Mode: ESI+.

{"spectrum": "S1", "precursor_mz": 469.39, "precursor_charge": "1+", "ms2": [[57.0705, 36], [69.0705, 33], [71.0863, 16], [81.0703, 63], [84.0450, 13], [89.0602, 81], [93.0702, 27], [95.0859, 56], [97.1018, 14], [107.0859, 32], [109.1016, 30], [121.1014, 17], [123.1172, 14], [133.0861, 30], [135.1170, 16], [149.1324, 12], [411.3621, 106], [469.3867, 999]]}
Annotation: Low-mass fragments fit 109.1016 C8H13+, 107.0859 C8H11+, 97.1018 C7H13+, 95.0859 C7H11+, 93.0702 C7H9+, 89.0602 C4H9O2+, 84.0450 C4H6NO+, 81.0703 C6H9+, 71.0863 C5H11+, 69.0705 C5H9+, 57.0705 C4H9+. Eluted at 8.7 min.

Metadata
Source: Euphorbiaceae
Instrument: Q-Exactive Plus
Preparation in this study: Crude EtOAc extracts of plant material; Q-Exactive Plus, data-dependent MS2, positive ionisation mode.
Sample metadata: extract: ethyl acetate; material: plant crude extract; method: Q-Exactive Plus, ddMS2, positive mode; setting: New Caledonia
Dataset: New Caledonian Euphorbiaceae part1
